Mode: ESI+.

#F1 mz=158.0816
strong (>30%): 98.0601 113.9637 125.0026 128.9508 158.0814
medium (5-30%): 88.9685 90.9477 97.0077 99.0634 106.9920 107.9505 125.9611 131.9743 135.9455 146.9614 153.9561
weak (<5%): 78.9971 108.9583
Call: C7H12NO3+; most likely C7H11NO3 as [M+H]+. No structure assigned. Much of the strong signal is not assigned to this ion. Observed at 0.8 min.

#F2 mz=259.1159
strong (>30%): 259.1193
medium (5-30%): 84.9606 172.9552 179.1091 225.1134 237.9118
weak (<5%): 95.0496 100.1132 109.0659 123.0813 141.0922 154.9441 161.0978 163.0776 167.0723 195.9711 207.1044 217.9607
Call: The ion is C10H20NaO6+. This ion alone may not settle the call. Observed at 2.0 min.

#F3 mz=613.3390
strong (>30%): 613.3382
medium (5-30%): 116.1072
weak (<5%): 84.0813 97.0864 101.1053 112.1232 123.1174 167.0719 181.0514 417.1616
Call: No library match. No confident formula. By mass alone: 123.1174 C9H15+, 116.1072 C6H14NO+, 84.0813 C5H10N+. Observed at 2.5 min.

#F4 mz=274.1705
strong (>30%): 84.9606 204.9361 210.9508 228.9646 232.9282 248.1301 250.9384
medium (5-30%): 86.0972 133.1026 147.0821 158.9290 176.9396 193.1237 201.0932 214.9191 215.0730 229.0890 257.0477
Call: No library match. No confident formula. By mass alone: 86.0972 C5H12N+. Observed at 2.5 min.

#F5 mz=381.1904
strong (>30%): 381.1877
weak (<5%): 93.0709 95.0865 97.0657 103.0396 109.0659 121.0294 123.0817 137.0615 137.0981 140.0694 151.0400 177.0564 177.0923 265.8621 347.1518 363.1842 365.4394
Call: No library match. No confident formula. By mass alone: 103.0396 C4H7O3+, 97.0657 C6H9O+. Observed at 2.6 min.

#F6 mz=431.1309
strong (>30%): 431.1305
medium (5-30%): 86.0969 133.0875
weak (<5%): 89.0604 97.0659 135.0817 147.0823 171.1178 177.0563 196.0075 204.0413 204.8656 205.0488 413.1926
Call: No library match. No confident formula. By mass alone: 171.1178 C13H15+, 89.0604 C4H9O2+, 86.0969 C5H12N+. Observed at 2.7 min.

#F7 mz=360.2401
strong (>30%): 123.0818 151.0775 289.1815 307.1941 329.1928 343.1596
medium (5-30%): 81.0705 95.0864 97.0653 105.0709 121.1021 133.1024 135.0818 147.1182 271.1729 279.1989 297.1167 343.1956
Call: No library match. No confident formula. By mass alone: 97.0653 C6H9O+, 95.0864 C7H11+, 81.0705 C6H9+. Observed at 3.0 min.

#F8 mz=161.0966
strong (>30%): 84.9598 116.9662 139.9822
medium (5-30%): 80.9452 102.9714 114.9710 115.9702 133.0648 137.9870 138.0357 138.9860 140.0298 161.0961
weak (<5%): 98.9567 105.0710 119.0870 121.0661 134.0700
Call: Best ion formula, uncertain: C11H13O+. Possibly formed in the source. Much of the strong signal is not assigned to this ion. Observed at 3.0 min.

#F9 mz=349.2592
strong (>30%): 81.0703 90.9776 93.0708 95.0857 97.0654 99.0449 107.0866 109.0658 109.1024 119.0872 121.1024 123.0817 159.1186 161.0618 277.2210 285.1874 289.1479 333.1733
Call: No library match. No confident formula. By mass alone: 99.0449 C5H7O2+, 97.0654 C6H9O+, 95.0857 C7H11+, 81.0703 C6H9+. Observed at 3.2 min.

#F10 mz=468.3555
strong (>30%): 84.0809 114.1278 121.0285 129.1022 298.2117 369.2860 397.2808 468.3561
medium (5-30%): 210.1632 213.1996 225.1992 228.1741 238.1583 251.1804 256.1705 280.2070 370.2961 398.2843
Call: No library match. No confident formula. By mass alone: 114.1278 C7H16N+, 84.0809 C5H10N+. Observed at 3.3 min.

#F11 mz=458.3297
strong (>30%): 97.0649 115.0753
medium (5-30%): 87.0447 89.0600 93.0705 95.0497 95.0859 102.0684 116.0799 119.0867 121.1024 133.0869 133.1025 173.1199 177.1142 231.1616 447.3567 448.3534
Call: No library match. No confident formula. By mass alone: 97.0649 C6H9O+, 95.0859 C7H11+, 95.0497 C6H7O+, 93.0705 C7H9+, 89.0600 C4H9O2+, 87.0447 C4H7O2+. Observed at 3.5 min.

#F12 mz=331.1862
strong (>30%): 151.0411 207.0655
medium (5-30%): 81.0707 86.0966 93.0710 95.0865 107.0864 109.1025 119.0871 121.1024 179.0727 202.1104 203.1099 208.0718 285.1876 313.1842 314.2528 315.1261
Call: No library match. No confident formula. By mass alone: 107.0864 C8H11+, 95.0865 C7H11+, 86.0966 C5H12N+, 81.0707 C6H9+. Observed at 3.5 min.

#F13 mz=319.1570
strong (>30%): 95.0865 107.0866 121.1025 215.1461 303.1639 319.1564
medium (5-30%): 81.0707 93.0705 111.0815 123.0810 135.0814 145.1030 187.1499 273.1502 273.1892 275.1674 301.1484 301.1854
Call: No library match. No confident formula. Neutral losses: CO2 to 275.1674, CH2O2 to 273.1502. By mass alone: 123.0810 C8H11O+, 95.0865 C7H11+, 93.0705 C7H9+, 81.0707 C6H9+. Observed at 3.6 min.

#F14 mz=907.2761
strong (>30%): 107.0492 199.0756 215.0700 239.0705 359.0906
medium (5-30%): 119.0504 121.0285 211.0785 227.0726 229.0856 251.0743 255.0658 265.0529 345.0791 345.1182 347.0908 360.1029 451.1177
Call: C56H43O12+; most likely C56H42O12 as [M+H]+. No structure assigned. Class: 2-arylbenzofuran flavonoids. Observed at 3.7 min.
Peak assignments: 451.1177: C28H19O6+ | 359.0906: C22H15O5+ | 347.0908: C21H15O5+ | 345.1182: C15H21O9+ | 255.0658: C15H11O4+ | 239.0705: C15H11O3+ | 229.0856: C14H13O3+ | 215.0700: C13H11O3+ | 199.0756: C13H11O2+ | 121.0285: C7H5O2+ | 107.0492: C7H7O+
Ranked candidates for C56H42O12 [M+H]+: 0.08 Oc1ccc(C2Oc3cc(O)c4c5c3C2c2cc(O)cc(O)c2C(c2ccc(O)cc2)C5c2c(O)cc(O)c3c2C(C4c2ccc(O)cc2)C(c2cc(O)cc(O)c2)C3c2ccc(O)cc2)cc1 | 0.08 Vitisin A, Oc1ccc(C2Oc3cc(O)cc(C=Cc4ccc(O)c(C5c6cc(O)cc7c6C(c6cc(O)cc(O)c6C5c5ccc(O)cc5)C(c5ccc(O)cc5)O7)c4)c3C2c2cc(O)cc(O)c2)cc1 | 0.07 Hopeaphenol, Oc1ccc(C2Oc3cc(O)cc4c3C2c2cc(O)cc(O)c2C(c2ccc(O)cc2)C4C2c3cc(O)cc4c3C(c3cc(O)cc(O)c3C2c2ccc(O)cc2)C(c2ccc(O)cc2)O4)cc1 | 0.05 Vitisin C, Oc1ccc(C2Oc3ccc(C=Cc4cc(O)cc5c4C(c4cc(O)cc(O)c4)C(c4ccc(O)cc4)O5)cc3C2c2cc(O)cc3c2C(c2cc(O)cc(O)c2)C(c2ccc(O)cc2)O3)cc1 | 0.72 something else

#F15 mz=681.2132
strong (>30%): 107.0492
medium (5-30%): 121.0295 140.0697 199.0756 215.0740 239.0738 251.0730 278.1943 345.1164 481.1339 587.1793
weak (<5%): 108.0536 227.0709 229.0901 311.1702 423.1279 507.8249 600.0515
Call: C42H33O9+; most likely C42H32O9 as [M+H]+. No structure assigned. Class: 2-arylbenzofuran flavonoids. Observed at 3.8 min.
Peak assignments: 199.0756: C13H11O2+ | 107.0492: C7H7O+
Ranked candidates for C42H32O9 [M+H]+: 0.13 Miyabenol C, Oc1ccc(C=Cc2cc(O)cc3c2C(c2cc(O)cc4c2C(c2cc(O)cc(O)c2)C(c2ccc(O)cc2)O4)C(c2ccc(O)cc2)O3)cc1 | 0.05 Canaliculatol, Oc1ccc(C2Oc3cc(O)cc4c3C2c2cc(O)cc(O)c2C(c2ccc(O)cc2)C2c3cc(O)cc(O)c3C(c3ccc(O)cc3)C42)cc1 | 0.04 Vaticanol E, Oc1ccc(C2Oc3cc(O)c4c5c3C2c2cc(O)cc(O)c2C(c2ccc(O)cc2)C5C(c2ccc(O)cc2)C4c2cc(O)cc(O)c2)cc1 | 0.78 something else

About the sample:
Species: Zea mays
Acquired on: Q-Exactive
Preparation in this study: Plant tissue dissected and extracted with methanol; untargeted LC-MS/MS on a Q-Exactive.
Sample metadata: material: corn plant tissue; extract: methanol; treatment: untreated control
Dataset: Corn-Bacillus Interaction V
Keywords: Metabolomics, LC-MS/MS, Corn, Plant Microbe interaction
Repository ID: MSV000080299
